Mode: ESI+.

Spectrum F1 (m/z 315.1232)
77.0375 -> 0.05;
79.0517 -> 0.03;
81.0303 -> 0.02;
93.0705 -> 0.02;
95.0917 -> 0.02;
105.0338 -> 0.47 "C7H5O+";
106.0361 -> 0.05;
115.9635 -> 0.02;
125.0961 -> 0.03;
130.1226 -> 0.02;
137.1306 -> 0.03;
149.0594 -> 1.00 "C9H9O2+";
150.0630 -> 0.12;
187.1406 -> 0.02;
195.1369 -> 0.04;
199.1329 -> 0.03;
203.1839 -> 0.02;
295.2154 -> 0.02
Call: Tentatively Diethylene glycol dibenzoate, O=C(OCCOCCOC(=O)c1ccccc1)c1ccccc1 (C18H18O5, [M+H]+). A better scan would help confirm this. Estimated probability 0.68. Elutes at 5.3 min.
Candidates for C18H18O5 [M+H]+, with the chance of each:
Diethylene glycol dibenzoate, O=C(OCCOCCOC(=O)c1ccccc1)c1ccccc1 (0.68)
other (0.32)

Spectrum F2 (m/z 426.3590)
83.0869 -> 0.01;
85.0280 -> 0.29 "C4H5O2+";
85.1014 -> 0.02 "C6H13+";
86.0316 -> 0.02;
89.0607 -> 0.04;
95.0844 -> 0.01;
124.0835 -> 0.01;
133.0867 -> 0.04;
144.1013 -> 0.02 "C7H14NO2+";
239.1571 -> 0.01;
265.2528 -> 0.02 "C18H33O+";
283.1877 -> 0.01;
337.2081 -> 0.01;
367.2882 -> 0.06;
407.3321 -> 0.01;
424.2727 -> 0.03;
424.7722 -> 0.03;
426.3592 -> 1.00 "C25H48NO4+ precursor"
Call: Composition C25H48NO4+; not identified further. A better scan would help confirm this. Estimated probability 0.94. Elutes at 5.5 min.

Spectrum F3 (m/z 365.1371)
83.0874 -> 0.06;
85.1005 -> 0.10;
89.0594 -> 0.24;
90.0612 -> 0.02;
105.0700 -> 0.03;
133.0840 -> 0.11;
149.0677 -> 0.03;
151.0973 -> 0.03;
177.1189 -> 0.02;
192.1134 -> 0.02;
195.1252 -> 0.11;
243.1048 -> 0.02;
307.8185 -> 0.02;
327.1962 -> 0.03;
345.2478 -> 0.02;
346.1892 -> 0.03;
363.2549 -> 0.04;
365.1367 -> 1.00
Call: Composition C20H22NaO5+; not identified further. This ion alone may not settle the call. Elutes at 5.7 min.

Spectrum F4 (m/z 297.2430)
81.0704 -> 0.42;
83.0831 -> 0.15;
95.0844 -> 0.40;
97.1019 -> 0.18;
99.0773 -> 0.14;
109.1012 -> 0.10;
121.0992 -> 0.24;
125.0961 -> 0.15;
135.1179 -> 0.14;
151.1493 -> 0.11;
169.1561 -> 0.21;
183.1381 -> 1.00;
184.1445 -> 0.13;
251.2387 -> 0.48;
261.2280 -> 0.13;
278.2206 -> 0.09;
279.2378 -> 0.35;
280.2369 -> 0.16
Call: Composition C18H33O3+; not identified further. A better scan would help confirm this. Elutes at 5.7 min.

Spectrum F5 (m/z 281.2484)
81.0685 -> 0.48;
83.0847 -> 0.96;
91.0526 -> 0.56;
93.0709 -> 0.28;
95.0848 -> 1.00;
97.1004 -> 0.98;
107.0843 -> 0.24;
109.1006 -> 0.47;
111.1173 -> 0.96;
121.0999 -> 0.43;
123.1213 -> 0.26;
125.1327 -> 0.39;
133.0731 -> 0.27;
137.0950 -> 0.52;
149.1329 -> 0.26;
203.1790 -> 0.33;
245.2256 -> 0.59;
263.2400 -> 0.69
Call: Composition C18H33O2+; not identified further. A better scan would help confirm this. Elutes at 5.5 min.

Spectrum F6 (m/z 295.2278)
81.0322 -> 0.19;
81.0697 -> 0.17 "C6H9+";
93.0692 -> 0.23 "C7H9+";
95.0487 -> 0.10 "C6H7O+";
95.0845 -> 0.19;
105.0711 -> 0.11 "C8H9+";
107.0840 -> 0.13;
123.1163 -> 0.09 "C9H15+";
133.1008 -> 0.09 "C10H13+";
149.1324 -> 0.18 "C11H17+";
151.1113 -> 0.17 "C10H15O+";
161.1316 -> 0.11;
165.1335 -> 0.09;
241.1954 -> 0.09 "C18H25+";
249.2206 -> 0.16 "C17H29O+";
260.2078 -> 0.08;
277.2157 -> 1.00 "C18H29O2+";
278.2252 -> 0.08
Call: Tentatively the lipid FA 18:3;O (C18H30O3, [M+H]+). Estimated probability 0.52. Elutes at 5.5 min.

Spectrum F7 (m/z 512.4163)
85.1016 -> 0.51 "C6H13+";
86.1042 -> 0.11;
89.0596 -> 1.00 "C4H9O2+";
97.1021 -> 0.09 "C7H13+";
121.0638 -> 0.12;
133.0864 -> 0.98 "C6H13O3+";
165.0914 -> 0.12 "C10H13O2+";
169.1966 -> 0.18;
177.1130 -> 0.83 "C8H17O4+";
221.1398 -> 0.15;
257.2499 -> 0.19;
283.1759 -> 0.12 "C12H27O7+";
291.2328 -> 0.10;
301.2757 -> 0.17;
327.2016 -> 0.69 "C14H31O8+";
495.3897 -> 0.74 "C26H55O8+";
496.3886 -> 0.21;
512.4208 -> 0.14 "C26H58NO8+ precursor"
Call: [M+NH4]+ of C26H54O8; a weak lead is Dodecylheptaglycol, CCCCCCCCCCCCOCCOCCOCCOCCOCCOCCOCCO or something close to it. Estimated probability 0.67. Elutes at 5.7 min.
Candidates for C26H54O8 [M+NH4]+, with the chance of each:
Dodecylheptaglycol, CCCCCCCCCCCCOCCOCCOCCOCCOCCOCCOCCO (0.67)
other (0.33)

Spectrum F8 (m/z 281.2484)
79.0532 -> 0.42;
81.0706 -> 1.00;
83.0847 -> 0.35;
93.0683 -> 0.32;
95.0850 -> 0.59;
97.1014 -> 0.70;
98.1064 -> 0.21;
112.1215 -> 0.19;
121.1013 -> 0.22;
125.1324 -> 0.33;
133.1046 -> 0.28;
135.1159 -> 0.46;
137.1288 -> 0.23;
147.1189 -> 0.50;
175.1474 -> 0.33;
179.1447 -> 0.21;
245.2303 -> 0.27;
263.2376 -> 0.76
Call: Composition C18H33O2+; not identified further. Elutes at 5.4 min.

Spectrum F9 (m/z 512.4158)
85.1014 -> 0.28 "C6H13+";
87.0426 -> 0.07;
89.0594 -> 0.73 "C4H9O2+";
99.1166 -> 0.09 "C7H15+";
111.1161 -> 0.08 "C8H15+";
113.1319 -> 0.08 "C8H17+";
133.0863 -> 1.00 "C6H13O3+";
134.0887 -> 0.13;
169.1935 -> 0.09;
177.1116 -> 0.35 "C8H17O4+";
213.2208 -> 0.08 "C14H29O+";
221.1400 -> 0.18;
257.2508 -> 0.12;
265.1674 -> 0.07;
301.2772 -> 0.12;
327.2034 -> 0.34 "C14H31O8+";
495.3917 -> 0.53 "C26H55O8+";
496.3906 -> 0.11
Call: [M+NH4]+ of C26H54O8; a weak lead is Dodecylheptaglycol, CCCCCCCCCCCCOCCOCCOCCOCCOCCOCCOCCO or something close to it. Likely class: Organooxygen compounds. Estimated probability 0.67. Elutes at 5.7 min.
Candidates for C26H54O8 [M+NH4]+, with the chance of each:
Dodecylheptaglycol, CCCCCCCCCCCCOCCOCCOCCOCCOCCOCCOCCO (0.67)
other (0.33)

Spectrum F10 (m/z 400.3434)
85.0277 -> 0.61 "C4H5O2+";
85.0981 -> 0.02;
86.0315 -> 0.03;
95.0852 -> 0.01;
105.0313 -> 0.02;
121.0642 -> 0.02;
129.0781 -> 0.02;
144.0986 -> 0.05;
163.0755 -> 0.02;
239.2413 -> 0.05;
271.1580 -> 0.02;
276.1657 -> 0.01;
341.2733 -> 0.07;
342.2634 -> 0.01;
345.2097 -> 0.01;
398.2535 -> 0.01;
400.3442 -> 1.00 "C23H46NO4+ precursor"
Call: Composition C23H46NO4+; not identified further. A better scan would help confirm this. Estimated probability 0.98. Elutes at 5.3 min.

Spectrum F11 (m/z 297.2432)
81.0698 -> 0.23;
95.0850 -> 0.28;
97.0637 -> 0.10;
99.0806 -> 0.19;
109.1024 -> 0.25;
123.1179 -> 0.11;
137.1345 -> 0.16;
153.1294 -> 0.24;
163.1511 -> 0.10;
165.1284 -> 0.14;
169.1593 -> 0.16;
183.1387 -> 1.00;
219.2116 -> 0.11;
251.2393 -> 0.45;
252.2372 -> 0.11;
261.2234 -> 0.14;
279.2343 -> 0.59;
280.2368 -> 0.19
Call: Ion C18H33O3+, likely [M+H]+ of C18H32O3; structure open. Elutes at 5.8 min.

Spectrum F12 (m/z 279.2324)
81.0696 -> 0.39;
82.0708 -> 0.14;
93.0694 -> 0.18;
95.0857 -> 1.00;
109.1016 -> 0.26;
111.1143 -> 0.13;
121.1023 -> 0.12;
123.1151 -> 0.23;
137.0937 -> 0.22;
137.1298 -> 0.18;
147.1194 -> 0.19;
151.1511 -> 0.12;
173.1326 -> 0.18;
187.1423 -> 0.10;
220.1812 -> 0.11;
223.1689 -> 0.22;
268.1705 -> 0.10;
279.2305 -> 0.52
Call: Mass differences fit C4H8 to 223.1689. Small ions: 109.1016 C8H13+, 95.0857 C7H11+, 93.0694 C7H9+, 81.0696 C6H9+. Tentative formulas, best first: C18H31O2+ 0.39. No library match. Elutes at 5.3 min.

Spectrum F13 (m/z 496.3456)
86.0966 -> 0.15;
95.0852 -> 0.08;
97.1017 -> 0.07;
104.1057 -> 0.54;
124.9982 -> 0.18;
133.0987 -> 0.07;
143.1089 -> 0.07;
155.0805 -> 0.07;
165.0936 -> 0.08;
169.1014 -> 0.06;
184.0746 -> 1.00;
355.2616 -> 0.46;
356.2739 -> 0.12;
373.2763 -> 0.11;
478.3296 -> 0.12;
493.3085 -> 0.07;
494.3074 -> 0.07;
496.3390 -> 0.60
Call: Small ions: 169.1014 C13H13+, 97.1017 C7H13+, 95.0852 C7H11+, 86.0966 C5H12N+. No formula scored well. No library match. Elutes at 5.1 min.

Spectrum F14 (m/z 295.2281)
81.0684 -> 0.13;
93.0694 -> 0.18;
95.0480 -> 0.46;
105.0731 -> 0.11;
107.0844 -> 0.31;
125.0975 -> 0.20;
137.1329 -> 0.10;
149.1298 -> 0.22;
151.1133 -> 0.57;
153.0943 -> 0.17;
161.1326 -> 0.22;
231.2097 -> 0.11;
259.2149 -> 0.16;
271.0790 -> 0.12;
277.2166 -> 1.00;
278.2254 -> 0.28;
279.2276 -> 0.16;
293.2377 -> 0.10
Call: Composition C18H31O3+; not identified further. Elutes at 5.5 min.

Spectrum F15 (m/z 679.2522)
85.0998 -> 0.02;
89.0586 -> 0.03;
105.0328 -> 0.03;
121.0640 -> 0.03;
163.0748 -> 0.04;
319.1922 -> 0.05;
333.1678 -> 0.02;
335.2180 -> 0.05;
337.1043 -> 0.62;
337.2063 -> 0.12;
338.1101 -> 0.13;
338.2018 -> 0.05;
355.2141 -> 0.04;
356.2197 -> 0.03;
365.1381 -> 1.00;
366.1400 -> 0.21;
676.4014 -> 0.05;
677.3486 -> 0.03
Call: Tentative formulas, best first: C27H43N4O14S+ 0.18. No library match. Elutes at 5.4 min.

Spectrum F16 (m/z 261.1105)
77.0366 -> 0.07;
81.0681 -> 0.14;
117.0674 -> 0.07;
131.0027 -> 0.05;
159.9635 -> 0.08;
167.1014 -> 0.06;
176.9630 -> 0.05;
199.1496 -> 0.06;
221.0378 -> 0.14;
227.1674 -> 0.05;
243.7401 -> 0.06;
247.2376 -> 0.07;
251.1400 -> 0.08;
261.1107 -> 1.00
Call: Ion formula probably C13H18NaO4+. A better scan would help confirm this. Elutes at 5.2 min.

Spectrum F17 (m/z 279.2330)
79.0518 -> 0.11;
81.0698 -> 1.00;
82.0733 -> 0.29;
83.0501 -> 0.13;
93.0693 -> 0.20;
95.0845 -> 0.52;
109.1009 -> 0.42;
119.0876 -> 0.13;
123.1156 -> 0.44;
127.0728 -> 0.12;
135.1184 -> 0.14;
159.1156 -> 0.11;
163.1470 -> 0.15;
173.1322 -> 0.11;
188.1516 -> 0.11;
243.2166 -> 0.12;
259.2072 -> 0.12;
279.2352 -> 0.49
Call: Composition C18H31O2+; not identified further. A better scan would help confirm this. Elutes at 5.2 min.

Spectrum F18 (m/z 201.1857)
75.0436 -> 0.05 "C3H7O2+";
83.0494 -> 0.06 "C5H7O+";
83.0862 -> 0.15 "C6H11+";
85.1006 -> 0.07 "C6H13+";
89.0591 -> 0.63;
90.0619 -> 0.04;
95.0874 -> 0.11;
97.0647 -> 0.15 "C6H9O+";
97.1015 -> 0.10 "C7H13+";
97.9924 -> 0.08;
101.0595 -> 0.05 "C5H9O2+";
103.0749 -> 0.58 "C5H11O2+";
109.0990 -> 0.06;
117.0904 -> 0.25 "C6H13O2+";
121.0956 -> 0.04;
163.1483 -> 0.09;
181.1662 -> 0.04;
201.1852 -> 1.00 "C12H25O2+ precursor"
Call: Ion C12H25O2+, likely [M+H]+ of C12H24O2; structure open. Estimated probability 0.96. Elutes at 5.6 min.
Candidates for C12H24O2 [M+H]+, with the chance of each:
Dodecanoic acid, CCCCCCCCCCCC(=O)O (0.30)
other (0.70)

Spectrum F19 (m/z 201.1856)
81.0686 -> 0.08;
83.0488 -> 0.07 "C5H7O+";
83.0841 -> 0.14;
89.0592 -> 0.51;
93.0688 -> 0.04;
95.0861 -> 0.09 "C7H11+";
97.1015 -> 0.08 "C7H13+";
101.0594 -> 0.06 "C5H9O2+";
103.0755 -> 0.50 "C5H11O2+";
109.1016 -> 0.06 "C8H13+";
117.0902 -> 0.19 "C6H13O2+";
125.0985 -> 0.04;
131.1055 -> 0.16;
135.1167 -> 0.04 "C10H15+";
139.1120 -> 0.05 "C9H15O+";
145.1220 -> 0.07 "C8H17O2+";
163.1482 -> 0.05;
201.1862 -> 1.00 "C12H25O2+ precursor"
Call: Ion C12H25O2+, likely [M+H]+ of C12H24O2; structure open. Estimated probability 0.97. Elutes at 5.6 min.
Candidates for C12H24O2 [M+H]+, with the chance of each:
Dodecanoic acid, CCCCCCCCCCCC(=O)O (0.30)
other (0.70)

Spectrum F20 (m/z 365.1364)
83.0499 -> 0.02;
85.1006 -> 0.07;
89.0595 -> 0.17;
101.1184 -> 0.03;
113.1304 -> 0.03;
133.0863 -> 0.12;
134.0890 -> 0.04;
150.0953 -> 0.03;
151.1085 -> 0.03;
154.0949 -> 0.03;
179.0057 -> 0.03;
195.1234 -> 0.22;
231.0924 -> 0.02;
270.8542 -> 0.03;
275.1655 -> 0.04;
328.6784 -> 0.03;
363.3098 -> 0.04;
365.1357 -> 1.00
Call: Ion formula probably C20H22NaO5+. Elutes at 5.7 min.

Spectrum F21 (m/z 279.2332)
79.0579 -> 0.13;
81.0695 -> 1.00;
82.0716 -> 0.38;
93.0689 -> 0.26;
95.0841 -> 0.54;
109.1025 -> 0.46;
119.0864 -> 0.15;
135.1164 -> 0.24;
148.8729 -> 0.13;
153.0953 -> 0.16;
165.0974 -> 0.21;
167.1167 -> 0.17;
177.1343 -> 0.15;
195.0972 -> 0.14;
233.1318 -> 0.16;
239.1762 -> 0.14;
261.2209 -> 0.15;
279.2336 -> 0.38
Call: Composition C18H31O2+; not identified further. Elutes at 5.2 min.

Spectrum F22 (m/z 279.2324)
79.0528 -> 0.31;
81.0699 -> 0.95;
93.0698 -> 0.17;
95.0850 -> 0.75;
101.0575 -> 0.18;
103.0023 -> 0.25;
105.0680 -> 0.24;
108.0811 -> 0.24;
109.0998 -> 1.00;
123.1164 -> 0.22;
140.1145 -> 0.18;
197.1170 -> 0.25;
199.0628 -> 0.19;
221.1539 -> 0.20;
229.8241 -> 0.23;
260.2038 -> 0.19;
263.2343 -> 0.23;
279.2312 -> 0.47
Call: Composition C18H31O2+; not identified further. Some main peaks are unassigned, so the spectrum may be mixed. Elutes at 5.1 min.

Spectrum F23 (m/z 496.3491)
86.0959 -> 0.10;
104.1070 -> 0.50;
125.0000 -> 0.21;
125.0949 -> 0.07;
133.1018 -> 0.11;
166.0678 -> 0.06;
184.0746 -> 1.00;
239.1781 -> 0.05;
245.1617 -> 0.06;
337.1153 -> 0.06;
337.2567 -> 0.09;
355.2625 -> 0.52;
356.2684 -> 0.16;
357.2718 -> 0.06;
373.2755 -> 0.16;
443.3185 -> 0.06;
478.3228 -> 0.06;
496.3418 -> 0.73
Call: Small ions: 133.1018 C10H13+, 104.1070 C5H14NO+, 86.0959 C5H12N+. Commonly read as 104.1070 (choline), though other structures fit. No formula scored well. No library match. Elutes at 5.1 min.

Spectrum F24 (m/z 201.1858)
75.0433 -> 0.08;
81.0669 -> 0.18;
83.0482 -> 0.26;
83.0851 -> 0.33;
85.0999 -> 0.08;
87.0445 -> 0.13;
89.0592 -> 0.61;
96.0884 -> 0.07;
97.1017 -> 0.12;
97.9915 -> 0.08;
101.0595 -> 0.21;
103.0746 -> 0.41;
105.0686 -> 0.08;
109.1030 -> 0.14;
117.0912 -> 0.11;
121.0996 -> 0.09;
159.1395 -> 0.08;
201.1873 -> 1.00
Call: Mass differences fit C3H6 to 159.1395. Small ions: 117.0912 C6H13O2+, 97.1017 C7H13+, 89.0592 C4H9O2+, 87.0445 C4H7O2+, 83.0851 C6H11+. Commonly read as 89.0592 (polyethylene glycol unit), though other structures fit. No formula scored well. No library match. Elutes at 5.6 min.

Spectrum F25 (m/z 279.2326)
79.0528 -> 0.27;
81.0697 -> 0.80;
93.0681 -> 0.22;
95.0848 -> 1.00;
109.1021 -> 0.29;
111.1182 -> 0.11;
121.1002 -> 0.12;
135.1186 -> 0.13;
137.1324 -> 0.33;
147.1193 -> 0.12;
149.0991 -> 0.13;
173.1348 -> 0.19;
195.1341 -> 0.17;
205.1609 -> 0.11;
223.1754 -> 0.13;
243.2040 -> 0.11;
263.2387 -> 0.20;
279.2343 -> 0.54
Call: Small ions: 137.1324 C10H17+, 109.1021 C8H13+, 81.0697 C6H9+. No formula scored well. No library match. Elutes at 5.3 min.

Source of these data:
Species: Homo sapiens
Instrument: maXis
Sample metadata: recent antibiotic use: <6 months; extract: ethanol extraction; material: stool; clinical group: rotavirus vaccine non-responder
Dataset: CMI - UVA Fecal Metabolomics 10.11.2018
Keywords: CMI, GNPS, Fecal, Metabolomics
